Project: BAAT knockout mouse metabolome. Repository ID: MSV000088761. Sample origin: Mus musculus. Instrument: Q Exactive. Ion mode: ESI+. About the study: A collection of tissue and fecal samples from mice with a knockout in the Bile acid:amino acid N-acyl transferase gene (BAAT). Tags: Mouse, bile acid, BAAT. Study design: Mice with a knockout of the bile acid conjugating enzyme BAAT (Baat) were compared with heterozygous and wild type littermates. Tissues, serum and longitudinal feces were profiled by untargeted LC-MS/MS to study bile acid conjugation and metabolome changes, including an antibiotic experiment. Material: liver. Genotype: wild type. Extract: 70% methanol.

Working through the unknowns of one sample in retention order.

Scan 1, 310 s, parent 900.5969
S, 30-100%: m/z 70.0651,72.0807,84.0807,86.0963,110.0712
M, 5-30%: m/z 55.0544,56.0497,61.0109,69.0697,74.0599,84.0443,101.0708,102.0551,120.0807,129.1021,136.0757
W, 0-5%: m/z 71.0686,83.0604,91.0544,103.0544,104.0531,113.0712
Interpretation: Fragments with one fitting formula: 136.0757 C8H10NO+, 110.0712 C5H8N3+, 102.0551 C4H8NO2+, 101.0708 C4H9N2O+, 86.0963 C5H12N+, 84.0807 C5H10N+, 84.0443 C4H6NO+, 74.0599 C3H8NO+, 72.0807 C4H10N+, 70.0651 C4H8N+, 69.0697 C5H9+, 56.0497 C3H6N+, 55.0544 C4H7+. Possible markers: 110.0712 (histidine immonium), 86.0963 (leucine or isoleucine immonium), 84.0807 (lysine or pipecolate immonium).

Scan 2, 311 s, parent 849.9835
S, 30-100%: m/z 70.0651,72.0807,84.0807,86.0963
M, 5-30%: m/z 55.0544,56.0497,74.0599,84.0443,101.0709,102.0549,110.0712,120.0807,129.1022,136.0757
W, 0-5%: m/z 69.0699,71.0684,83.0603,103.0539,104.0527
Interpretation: Fragments with one fitting formula: 136.0757 C8H10NO+, 110.0712 C5H8N3+, 102.0549 C4H8NO2+, 101.0709 C4H9N2O+, 86.0963 C5H12N+, 84.0807 C5H10N+, 84.0443 C4H6NO+, 74.0599 C3H8NO+, 72.0807 C4H10N+, 70.0651 C4H8N+, 56.0497 C3H6N+, 55.0544 C4H7+. Possible markers: 110.0712 (histidine immonium), 86.0963 (leucine or isoleucine immonium), 84.0807 (lysine or pipecolate immonium).

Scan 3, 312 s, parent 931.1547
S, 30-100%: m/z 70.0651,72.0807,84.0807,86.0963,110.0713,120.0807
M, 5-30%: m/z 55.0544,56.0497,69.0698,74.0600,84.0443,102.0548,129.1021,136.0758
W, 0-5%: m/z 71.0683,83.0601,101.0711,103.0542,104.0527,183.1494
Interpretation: Fragments with one fitting formula: 136.0758 C8H10NO+, 110.0713 C5H8N3+, 102.0548 C4H8NO2+, 86.0963 C5H12N+, 84.0807 C5H10N+, 84.0443 C4H6NO+, 74.0600 C3H8NO+, 72.0807 C4H10N+, 70.0651 C4H8N+, 69.0698 C5H9+, 56.0497 C3H6N+, 55.0544 C4H7+. Possible markers: 110.0713 (histidine immonium), 86.0963 (leucine or isoleucine immonium), 84.0807 (lysine or pipecolate immonium).
